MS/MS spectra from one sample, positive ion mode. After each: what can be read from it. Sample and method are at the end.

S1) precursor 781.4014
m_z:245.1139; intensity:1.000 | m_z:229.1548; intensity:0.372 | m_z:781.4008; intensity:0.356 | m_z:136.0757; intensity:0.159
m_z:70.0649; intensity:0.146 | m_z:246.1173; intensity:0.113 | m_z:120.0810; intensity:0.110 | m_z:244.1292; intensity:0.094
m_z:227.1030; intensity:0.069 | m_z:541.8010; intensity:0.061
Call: Low-mass fragments fit 136.0757 C8H10NO+, 70.0649 C4H8N+. It comes off at 403 s.

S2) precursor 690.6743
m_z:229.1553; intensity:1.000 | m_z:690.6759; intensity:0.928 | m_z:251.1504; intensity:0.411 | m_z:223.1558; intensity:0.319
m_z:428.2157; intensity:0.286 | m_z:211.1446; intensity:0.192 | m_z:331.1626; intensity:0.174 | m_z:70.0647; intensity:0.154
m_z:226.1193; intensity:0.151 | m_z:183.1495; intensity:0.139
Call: Low-mass fragments fit 70.0647 C4H8N+. It comes off at 263 s.

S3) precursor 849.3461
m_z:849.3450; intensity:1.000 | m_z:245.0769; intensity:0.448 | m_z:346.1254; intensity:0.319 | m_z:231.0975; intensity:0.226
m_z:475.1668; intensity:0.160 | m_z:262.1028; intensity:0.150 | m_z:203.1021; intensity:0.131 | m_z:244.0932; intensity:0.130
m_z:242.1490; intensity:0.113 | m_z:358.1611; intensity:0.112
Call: No confident match or formula. It comes off at 93 s.

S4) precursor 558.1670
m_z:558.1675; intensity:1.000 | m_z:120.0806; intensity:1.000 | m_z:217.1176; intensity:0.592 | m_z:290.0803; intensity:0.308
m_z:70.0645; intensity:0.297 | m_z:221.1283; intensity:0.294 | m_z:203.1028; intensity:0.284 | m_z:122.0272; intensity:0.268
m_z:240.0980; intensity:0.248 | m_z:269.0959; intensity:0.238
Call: Low-mass fragments fit 70.0645 C4H8N+. Tentative formulas, best first: C30H28N3O6S+, score 0.22. It comes off at 123 s.

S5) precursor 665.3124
m_z:203.1028; intensity:1.000 | m_z:229.1186; intensity:0.774 | m_z:244.1295; intensity:0.604; id:C10H18N3O4+ | m_z:665.3139; intensity:0.464; id:precursor
m_z:70.0650; intensity:0.279; id:C4H8N+ | m_z:136.0757; intensity:0.260; id:C8H10NO+ | m_z:300.1555; intensity:0.211; id:C13H22N3O5+ | m_z:201.1239; intensity:0.194; id:C9H17N2O3+
m_z:463.2187; intensity:0.160; id:C22H31N4O7+ | m_z:147.0764; intensity:0.139; id:C5H11N2O3+
Call: Likely formula C30H44N6O11 ([M+H]+, ion C30H45N6O11+). Likely class: Polypeptides. It comes off at 176 s.
Structure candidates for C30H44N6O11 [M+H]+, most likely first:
CC(C)CC(N)C(=O)NC(CC(=O)O)C(=O)NC(C)C(=O)NC(Cc1ccc(O)cc1)C(=O)N1CCCC1C(=O)NC(CO)C(=O)O (in silico): 10%
none of these: 90%

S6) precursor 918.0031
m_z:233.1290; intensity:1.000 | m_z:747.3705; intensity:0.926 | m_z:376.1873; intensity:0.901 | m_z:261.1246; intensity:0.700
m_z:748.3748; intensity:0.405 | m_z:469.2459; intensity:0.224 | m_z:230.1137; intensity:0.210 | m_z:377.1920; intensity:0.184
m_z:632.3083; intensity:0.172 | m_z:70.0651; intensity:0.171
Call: Low-mass fragments fit 70.0651 C4H8N+. It comes off at 389 s.

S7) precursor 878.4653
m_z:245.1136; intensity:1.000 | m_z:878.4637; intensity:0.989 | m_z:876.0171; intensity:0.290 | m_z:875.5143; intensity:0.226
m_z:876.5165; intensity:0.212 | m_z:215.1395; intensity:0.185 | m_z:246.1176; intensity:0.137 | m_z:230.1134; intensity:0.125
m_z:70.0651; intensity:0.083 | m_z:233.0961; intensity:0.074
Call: Low-mass fragments fit 70.0651 C4H8N+. It comes off at 393 s.

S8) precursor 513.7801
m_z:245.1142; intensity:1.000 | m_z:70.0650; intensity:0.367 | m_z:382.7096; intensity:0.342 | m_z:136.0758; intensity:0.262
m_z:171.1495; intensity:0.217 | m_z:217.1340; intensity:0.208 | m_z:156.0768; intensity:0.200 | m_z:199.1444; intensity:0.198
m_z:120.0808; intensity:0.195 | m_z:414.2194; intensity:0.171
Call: Low-mass fragments fit 171.1495 C9H19N2O+, 136.0758 C8H10NO+, 70.0650 C4H8N+. It comes off at 275 s.

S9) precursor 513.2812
m_z:110.0711; intensity:1.000; id:C5H8N3+ | m_z:513.2820; intensity:0.743; id:precursor | m_z:70.0651; intensity:0.382; id:C4H8N+ | m_z:229.1550; intensity:0.349; id:C11H21N2O3+
m_z:235.1196; intensity:0.333; id:C13H17NO3+• | m_z:251.1504; intensity:0.330; id:C12H19N4O2+ | m_z:263.1392; intensity:0.283; id:C14H19N2O3+ | m_z:166.0611; intensity:0.272; id:C7H8N3O2+
m_z:183.1489; intensity:0.201 | m_z:86.0966; intensity:0.174; id:C5H12N+
Call: Likely formula C26H36N6O5 ([M+H]+, ion C26H37N6O5+). Likely class: Polypeptides. It comes off at 166 s.
Structure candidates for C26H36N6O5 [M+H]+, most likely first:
Angiotensin I/II (5-8), CCC(C)C(N)C(=O)NC(Cc1cnc[nH]1)C(=O)N1CCCC1C(=O)NC(Cc1ccccc1)C(=O)O: 19%
CC(C)CC(N)C(=O)NC(Cc1cnc[nH]1)C(=O)N1CCCC1C(=O)NC(Cc1ccccc1)C(=O)O (in silico): 4%
none of these: 77%

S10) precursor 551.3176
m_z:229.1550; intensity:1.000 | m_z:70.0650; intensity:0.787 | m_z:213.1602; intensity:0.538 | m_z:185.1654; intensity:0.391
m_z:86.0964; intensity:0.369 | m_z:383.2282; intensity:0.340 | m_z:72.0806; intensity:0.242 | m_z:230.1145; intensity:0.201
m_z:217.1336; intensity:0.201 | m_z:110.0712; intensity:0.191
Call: Low-mass fragments fit 86.0964 C5H12N+, 72.0806 C4H10N+, 70.0650 C4H8N+. It comes off at 396 s.

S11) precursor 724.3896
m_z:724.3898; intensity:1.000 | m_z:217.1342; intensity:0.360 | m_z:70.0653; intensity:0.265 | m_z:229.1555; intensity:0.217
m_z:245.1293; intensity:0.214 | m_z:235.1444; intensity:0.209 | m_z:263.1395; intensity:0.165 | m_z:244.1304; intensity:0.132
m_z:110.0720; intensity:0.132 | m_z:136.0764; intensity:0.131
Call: Low-mass fragments fit 70.0653 C4H8N+. It comes off at 341 s.

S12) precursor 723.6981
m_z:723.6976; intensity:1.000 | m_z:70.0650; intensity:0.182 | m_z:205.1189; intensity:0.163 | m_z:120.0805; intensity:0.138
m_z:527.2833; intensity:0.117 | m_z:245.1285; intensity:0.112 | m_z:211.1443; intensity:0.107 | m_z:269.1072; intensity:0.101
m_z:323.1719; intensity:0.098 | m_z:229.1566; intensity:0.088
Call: Low-mass fragments fit 70.0650 C4H8N+. It comes off at 306 s.

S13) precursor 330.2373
m_z:86.0963; intensity:1.000; id:C5H12N+ | m_z:213.1593; intensity:0.896; id:C11H21N2O2+ | m_z:185.1646; intensity:0.801; id:C10H21N2O+ | m_z:136.0754; intensity:0.374; id:C8H10NO+
m_z:72.0803; intensity:0.284; id:C4H10N+ | m_z:70.0647; intensity:0.255; id:C4H8N+ | m_z:217.1540; intensity:0.214; id:C10H21N2O3+ | m_z:214.1639; intensity:0.107
m_z:116.0705; intensity:0.092; id:C5H10NO2+ | m_z:84.0798; intensity:0.091; id:C5H10N+
Call: Likely formula C16H31N3O4 ([M+H]+, ion C16H32N3O4+). It comes off at 158 s.
Structure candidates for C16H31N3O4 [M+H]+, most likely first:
Leu-Val-Val, CC(C)CC(N)C(=O)NC(C(=O)NC(C(=O)O)C(C)C)C(C)C: 11%
Ile-Val-Val, CCC(C)C(N)C(=O)NC(C(=O)NC(C(=O)O)C(C)C)C(C)C: 5%
Val-Ile-Val, CCC(C)C(NC(=O)C(N)C(C)C)C(=O)NC(C(=O)O)C(C)C: 5%
Val-Leu-Val, CC(C)CC(NC(=O)C(N)C(C)C)C(=O)NC(C(=O)O)C(C)C: 3%
none of these: 76%

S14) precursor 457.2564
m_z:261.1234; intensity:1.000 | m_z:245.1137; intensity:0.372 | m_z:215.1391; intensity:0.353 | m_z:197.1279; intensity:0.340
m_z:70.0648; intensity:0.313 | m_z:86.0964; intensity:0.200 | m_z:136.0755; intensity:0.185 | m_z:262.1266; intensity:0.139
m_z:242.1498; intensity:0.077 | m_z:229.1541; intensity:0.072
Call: Low-mass fragments fit 136.0755 C8H10NO+, 86.0964 C5H12N+, 70.0648 C4H8N+. It comes off at 96 s.

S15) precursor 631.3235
m_z:631.3222; intensity:1.000; id:precursor | m_z:244.1292; intensity:0.576 | m_z:129.1019; intensity:0.375; id:C6H13N2O+ | m_z:70.0649; intensity:0.307; id:C4H8N+
m_z:229.1546; intensity:0.235; id:C11H21N2O3+ | m_z:255.1083; intensity:0.212 | m_z:272.1352; intensity:0.199; id:C10H18N5O4+ | m_z:147.0759; intensity:0.186; id:C5H11N2O3+
m_z:227.1121; intensity:0.168; id:C8H19O7+ | m_z:215.1392; intensity:0.124; id:C10H19N2O3+
Call: Likely formula C26H46N8O8S ([M+H]+, ion C26H47N8O8S+). It comes off at 161 s.
Structure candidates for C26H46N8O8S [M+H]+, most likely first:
CSCCC(NC(=O)C(CC(=O)O)NC(=O)C(N)CCCNC(=N)N)C(=O)N1CCCC1C(=O)NC(CC(C)C)C(=O)O (in silico): 11%
none of these: 89%

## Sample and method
Mass spectrometer: impact
Medium: LB
Time: 24 h
Run type: medium control
Extract: solid-phase extraction
Data set: Burkholderia trimethoprim LB
Keywords: Burkholderia, Trimethoprim
MassIVE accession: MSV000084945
